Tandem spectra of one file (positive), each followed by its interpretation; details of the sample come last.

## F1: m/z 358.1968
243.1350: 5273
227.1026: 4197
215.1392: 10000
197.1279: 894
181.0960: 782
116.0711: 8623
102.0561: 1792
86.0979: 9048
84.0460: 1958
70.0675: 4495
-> Assigned ions: 215.1392 C10H19N2O3+, 116.0711 C5H10NO2+. Tentatively Ile-Glu-Pro, CCC(C)C(N)C(=O)NC(CCC(=O)O)C(=O)N1CCCC1C(=O)O or a related isomer (C16H27N3O6, [M+H]+). Likely class: Carboxylic acids and derivatives. Observed at 2.9 min.
Candidates for C16H27N3O6 [M+H]+, with the chance of each: Ile-Glu-Pro, CCC(C)C(N)C(=O)NC(CCC(=O)O)C(=O)N1CCCC1C(=O)O: 0.26; Leu-Glu-Pro, CC(C)CC(N)C(=O)NC(CCC(=O)O)C(=O)N1CCCC1C(=O)O: 0.08; something else: 0.66

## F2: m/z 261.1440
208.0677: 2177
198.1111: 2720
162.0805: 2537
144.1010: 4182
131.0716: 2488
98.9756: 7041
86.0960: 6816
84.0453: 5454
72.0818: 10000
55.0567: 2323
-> Ion C11H21N2O5+, likely [M+H]+ of C11H20N2O5; structure open. Likely class: Carboxylic acids and derivatives. This scan alone may not settle the call. Observed at 2.9 min.
Candidates for C11H20N2O5 [M+H]+, with the chance of each: gamma-Glu-Ile, CCC(C)C(NC(=O)CCC(N)C(=O)O)C(=O)O: 0.14; gamma-Glutamylleucine, CC(C)CC(NC(=O)CCC(N)C(=O)O)C(=O)O: 0.09; something else: 0.77

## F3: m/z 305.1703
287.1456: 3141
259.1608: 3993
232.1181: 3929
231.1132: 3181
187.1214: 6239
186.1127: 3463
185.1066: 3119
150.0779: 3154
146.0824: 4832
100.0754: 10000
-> Best ion formula, uncertain: C13H25N2O6+. This ion alone may not settle the call. Observed at 2.9 min.

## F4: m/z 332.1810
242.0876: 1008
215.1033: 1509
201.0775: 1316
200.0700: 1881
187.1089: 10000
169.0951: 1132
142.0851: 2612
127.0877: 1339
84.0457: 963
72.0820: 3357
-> Assigned ions: 215.1033 C9H15N2O4+, 200.0700 C12H10NO2+, 187.1089 C8H15N2O3+, 127.0877 C6H11N2O+, 84.0457 C4H6NO+, 72.0820 C4H10N+. Ion C14H26N3O6+, likely [M+H]+ of C14H25N3O6; structure open. Observed at 2.9 min.
Candidates for C14H25N3O6 [M+H]+, with the chance of each: Asp-Val-Val, CC(C)C(NC(=O)C(NC(=O)C(N)CC(=O)O)C(C)C)C(=O)O: 0.37; Val-Asp-Val, CC(C)C(N)C(=O)NC(CC(=O)O)C(=O)NC(C(=O)O)C(C)C: 0.09; something else: 0.54

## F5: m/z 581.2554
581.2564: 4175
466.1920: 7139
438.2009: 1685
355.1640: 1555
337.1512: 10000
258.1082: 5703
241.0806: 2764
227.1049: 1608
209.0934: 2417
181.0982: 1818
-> Peaks explained: 466.1920 C20H28N5O8+, 258.1082 C10H16N3O5+. Ion C25H37N6O10+, likely [M+H]+ of C25H36N6O10; structure open. Observed at 2.9 min.

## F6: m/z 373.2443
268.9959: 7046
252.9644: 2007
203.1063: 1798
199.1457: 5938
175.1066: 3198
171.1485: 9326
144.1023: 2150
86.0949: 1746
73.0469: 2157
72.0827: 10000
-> Fragments: 199.1457 C10H19N2O2+, 171.1485 C9H19N2O+. Best ion formula, uncertain: C17H33N4O5+. Observed at 3.0 min.

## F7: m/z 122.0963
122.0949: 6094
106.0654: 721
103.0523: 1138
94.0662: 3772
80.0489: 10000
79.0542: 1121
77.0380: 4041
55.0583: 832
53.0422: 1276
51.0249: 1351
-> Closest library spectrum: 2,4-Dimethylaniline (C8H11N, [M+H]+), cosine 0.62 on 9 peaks; too weak to name it. Ranked ion formulas (unconfirmed): C8H12N+ 0.85. The first would be C8H11N as [M+H]+. Assuming C8H12N+: fragment formulas: 80.0489 C5H6N+, 77.0380 C6H5+. Precursor loses C2H4 to 94.0662, C3H6 to 80.0489, C2H7N to 77.0380. Observed at 3.0 min.

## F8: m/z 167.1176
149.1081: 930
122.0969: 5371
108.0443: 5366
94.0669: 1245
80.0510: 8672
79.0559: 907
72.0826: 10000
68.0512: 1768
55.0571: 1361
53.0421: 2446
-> Precursor loses CH3NO to 122.0969, C3H9N to 108.0443. Low-mass fragments fit 122.0969 C8H12N+. Observed at 3.0 min.

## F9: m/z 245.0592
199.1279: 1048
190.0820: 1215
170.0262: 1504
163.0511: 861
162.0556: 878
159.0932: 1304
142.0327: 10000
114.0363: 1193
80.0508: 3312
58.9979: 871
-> Assigned ions: 170.0262 C7H8NO2S+, 142.0327 C6H8NOS+, 80.0508 C5H6N+. Best ion formula, uncertain: C9H13N2O4S+. Observed at 3.0 min.

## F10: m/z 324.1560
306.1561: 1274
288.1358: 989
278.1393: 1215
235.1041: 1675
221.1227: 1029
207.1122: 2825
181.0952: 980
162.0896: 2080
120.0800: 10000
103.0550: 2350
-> Low-mass fragments fit 103.0550 C8H7+. Observed at 3.0 min.

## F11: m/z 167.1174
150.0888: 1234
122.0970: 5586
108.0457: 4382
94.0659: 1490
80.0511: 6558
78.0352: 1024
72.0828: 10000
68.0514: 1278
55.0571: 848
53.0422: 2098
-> Precursor loses CH3NO to 122.0970. Low-mass fragments fit 122.0970 C8H12N+, 108.0457 C6H6NO+, 94.0659 C6H8N+. Observed at 3.0 min.

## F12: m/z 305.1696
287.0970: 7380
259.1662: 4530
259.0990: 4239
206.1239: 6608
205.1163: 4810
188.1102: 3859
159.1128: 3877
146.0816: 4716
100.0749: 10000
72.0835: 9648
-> Precursor loses CH2O2 to 259.1662, C6H10O4 to 159.1128. Low-mass fragments fit 146.0816 C6H12NO3+. Observed at 3.1 min.

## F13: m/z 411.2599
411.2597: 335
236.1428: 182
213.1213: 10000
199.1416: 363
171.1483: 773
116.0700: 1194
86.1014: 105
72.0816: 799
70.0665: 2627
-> Best ion formula, uncertain: C20H35N4O5+. This spectrum alone may not be enough to confirm it. Observed at 3.1 min.

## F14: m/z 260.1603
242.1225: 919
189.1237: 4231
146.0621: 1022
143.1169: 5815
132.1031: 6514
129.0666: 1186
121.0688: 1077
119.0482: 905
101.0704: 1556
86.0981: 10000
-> Peaks explained: 189.1237 C8H17N2O3+, 143.1169 C7H15N2O+, 132.1031 C6H14NO2+, 101.0704 C4H9N2O+. Ion C11H22N3O4+, likely [M+H]+ of C11H21N3O4; structure open. Likely class: Polypeptides. Observed at 3.1 min.
Candidates for C11H21N3O4 [M+H]+, with the chance of each: Ala-Gly-Leu, CC(C)CC(NC(=O)CNC(=O)C(C)N)C(=O)O: 0.26; Ala-Gly-Ile, CCC(C)C(NC(=O)CNC(=O)C(C)N)C(=O)O: 0.07; something else: 0.67

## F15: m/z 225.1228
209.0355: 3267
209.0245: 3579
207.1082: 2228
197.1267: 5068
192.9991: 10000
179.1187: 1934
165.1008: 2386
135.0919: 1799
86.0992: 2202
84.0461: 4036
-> Fragment formulas: 179.1187 C10H15N2O+, 135.0919 C8H11N2+. Ion C11H17N2O3+, likely [M+H]+ of C11H16N2O3; structure open. Some main peaks are unassigned, so the spectrum may be mixed. Observed at 3.1 min.

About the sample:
Source given for the study: vinegar
MS platform: Agilent 5977B,  TripleTOF5600
Material: commercial vinegar
Study: Comprehensive Metabolomic Comparison of Five Cereal Vinegars Using Non-Targeted and Chemical Isotope Labeling LC-MS Analysis
